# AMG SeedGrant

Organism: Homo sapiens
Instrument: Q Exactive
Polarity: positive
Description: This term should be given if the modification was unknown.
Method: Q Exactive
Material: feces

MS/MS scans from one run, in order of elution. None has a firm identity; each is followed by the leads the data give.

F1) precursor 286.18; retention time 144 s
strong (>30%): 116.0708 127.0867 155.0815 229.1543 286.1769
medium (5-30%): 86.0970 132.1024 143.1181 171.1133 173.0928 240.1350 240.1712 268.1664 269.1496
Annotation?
Fragments with one fitting formula: 132.1024 C6H14NO2+, 116.0708 C5H10NO2+, 86.0970 C5H12N+. Commonly read as 86.0970 (leucine or isoleucine immonium), though other structures fit. No confident formula. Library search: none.

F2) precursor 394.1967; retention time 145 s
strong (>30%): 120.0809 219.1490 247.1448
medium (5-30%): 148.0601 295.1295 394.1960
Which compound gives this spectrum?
Fragments with one fitting formula: 120.0809 C8H10N+. Commonly read as 120.0809 (phenylalanine immonium), though other structures fit. No confident formula. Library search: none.

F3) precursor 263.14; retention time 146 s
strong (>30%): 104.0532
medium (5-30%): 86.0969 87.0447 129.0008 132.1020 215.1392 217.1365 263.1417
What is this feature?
Fragments with one fitting formula: 87.0447 C4H7O2+, 86.0969 C5H12N+. Commonly read as 86.0969 (leucine or isoleucine immonium), though other structures fit. No confident formula. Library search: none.

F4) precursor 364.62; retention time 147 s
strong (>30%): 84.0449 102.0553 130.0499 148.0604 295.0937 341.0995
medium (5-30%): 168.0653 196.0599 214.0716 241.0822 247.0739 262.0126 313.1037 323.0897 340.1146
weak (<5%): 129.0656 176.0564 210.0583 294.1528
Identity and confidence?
Fragments with one fitting formula: 148.0604 C5H10NO4+, 130.0499 C5H8NO3+, 102.0553 C4H8NO2+, 84.0449 C4H6NO+. Commonly read as 84.0449 (glutamate or glutamine fragment), though other structures fit. No confident formula. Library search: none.

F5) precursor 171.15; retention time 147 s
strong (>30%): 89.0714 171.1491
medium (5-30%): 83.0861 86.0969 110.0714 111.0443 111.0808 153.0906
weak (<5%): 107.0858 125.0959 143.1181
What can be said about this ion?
Fragments with one fitting formula: 125.0959 C8H13O+, 111.0808 C7H11O+, 89.0714 C3H9N2O+, 86.0969 C5H12N+, 83.0861 C6H11+. Commonly read as 86.0969 (leucine or isoleucine immonium), though other structures fit. No confident formula. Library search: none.

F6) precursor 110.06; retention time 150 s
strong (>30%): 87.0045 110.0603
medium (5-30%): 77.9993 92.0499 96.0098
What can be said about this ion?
Fragments with one fitting formula: 92.0499 C6H6N+. No confident formula. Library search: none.

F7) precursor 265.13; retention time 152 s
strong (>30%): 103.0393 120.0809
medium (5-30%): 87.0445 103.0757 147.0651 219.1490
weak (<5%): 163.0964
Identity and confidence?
Fragments with one fitting formula: 147.0651 C6H11O4+, 120.0809 C8H10N+, 103.0757 C5H11O2+, 103.0393 C4H7O3+, 87.0445 C4H7O2+. Commonly read as 120.0809 (phenylalanine immonium), though other structures fit. No confident formula. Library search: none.

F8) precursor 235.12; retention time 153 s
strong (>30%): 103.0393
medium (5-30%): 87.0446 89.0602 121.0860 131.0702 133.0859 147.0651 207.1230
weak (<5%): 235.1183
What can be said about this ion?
Fragments with one fitting formula: 89.0602 C4H9O2+, 87.0446 C4H7O2+. Commonly read as 89.0602 (polyethylene glycol unit), though other structures fit. No confident formula. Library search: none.

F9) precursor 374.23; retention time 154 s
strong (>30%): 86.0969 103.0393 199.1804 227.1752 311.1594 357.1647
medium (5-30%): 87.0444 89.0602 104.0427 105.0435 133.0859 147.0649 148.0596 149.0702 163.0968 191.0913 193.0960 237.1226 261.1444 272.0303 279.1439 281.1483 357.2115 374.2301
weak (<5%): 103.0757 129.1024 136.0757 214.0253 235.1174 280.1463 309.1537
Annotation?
Fragments with one fitting formula: 133.0859 C6H13O3+, 103.0393 C4H7O3+, 89.0602 C4H9O2+, 87.0444 C4H7O2+, 86.0969 C5H12N+. Commonly read as 86.0969 (leucine or isoleucine immonium), though other structures fit. No confident formula. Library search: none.

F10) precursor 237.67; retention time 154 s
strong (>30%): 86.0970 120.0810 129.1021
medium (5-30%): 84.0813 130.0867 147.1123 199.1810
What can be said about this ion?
No confident formula. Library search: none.

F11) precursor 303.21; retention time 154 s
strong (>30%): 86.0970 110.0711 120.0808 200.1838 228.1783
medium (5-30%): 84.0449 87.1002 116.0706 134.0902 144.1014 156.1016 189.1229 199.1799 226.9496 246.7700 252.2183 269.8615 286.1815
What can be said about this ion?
Fragments with one fitting formula: 156.1016 C8H14NO2+, 116.0706 C5H10NO2+, 86.0970 C5H12N+, 84.0449 C4H6NO+. Commonly read as 86.0970 (leucine or isoleucine immonium), 84.0449 (glutamate or glutamine fragment), though other structures fit. No confident formula. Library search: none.

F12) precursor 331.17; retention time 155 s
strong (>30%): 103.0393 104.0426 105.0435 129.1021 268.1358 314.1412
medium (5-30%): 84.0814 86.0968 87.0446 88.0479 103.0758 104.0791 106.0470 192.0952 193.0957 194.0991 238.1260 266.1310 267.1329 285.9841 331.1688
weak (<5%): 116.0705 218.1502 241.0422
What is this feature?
Fragments with one fitting formula: 129.1021 C6H13N2O+, 103.0758 C5H11O2+, 103.0393 C4H7O3+, 87.0446 C4H7O2+, 86.0968 C5H12N+. Commonly read as 86.0968 (leucine or isoleucine immonium), though other structures fit. No confident formula. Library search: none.

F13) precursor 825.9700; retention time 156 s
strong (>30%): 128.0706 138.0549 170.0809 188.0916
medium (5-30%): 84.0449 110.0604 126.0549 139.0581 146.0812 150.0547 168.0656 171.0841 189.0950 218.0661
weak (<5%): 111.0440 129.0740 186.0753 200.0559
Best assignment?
Fragments with one fitting formula: 170.0809 C8H12NO3+, 168.0656 C8H10NO3+, 138.0549 C7H8NO2+, 128.0706 C6H10NO2+, 126.0549 C6H8NO2+. No confident formula. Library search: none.

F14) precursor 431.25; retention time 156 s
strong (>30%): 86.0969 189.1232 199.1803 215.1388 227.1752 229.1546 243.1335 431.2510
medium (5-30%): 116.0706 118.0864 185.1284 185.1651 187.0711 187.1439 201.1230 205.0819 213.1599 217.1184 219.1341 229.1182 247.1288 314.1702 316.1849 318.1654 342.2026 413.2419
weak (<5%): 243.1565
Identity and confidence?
Fragments with one fitting formula: 118.0864 C5H12NO2+, 116.0706 C5H10NO2+, 86.0969 C5H12N+. Commonly read as 86.0969 (leucine or isoleucine immonium), though other structures fit. No confident formula. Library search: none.

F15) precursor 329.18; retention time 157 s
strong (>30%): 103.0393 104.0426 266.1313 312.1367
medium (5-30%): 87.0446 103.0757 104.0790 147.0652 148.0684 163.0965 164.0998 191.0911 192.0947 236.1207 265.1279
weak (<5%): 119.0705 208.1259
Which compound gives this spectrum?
Fragments with one fitting formula: 163.0965 C7H15O4+, 147.0652 C6H11O4+, 103.0757 C5H11O2+, 103.0393 C4H7O3+, 87.0446 C4H7O2+. No confident formula. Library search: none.

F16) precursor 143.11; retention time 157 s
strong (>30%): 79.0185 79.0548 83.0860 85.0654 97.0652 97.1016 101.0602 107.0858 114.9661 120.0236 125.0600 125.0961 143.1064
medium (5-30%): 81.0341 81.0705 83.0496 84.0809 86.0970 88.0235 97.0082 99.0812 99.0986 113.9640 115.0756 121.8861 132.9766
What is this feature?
No confident formula. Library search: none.
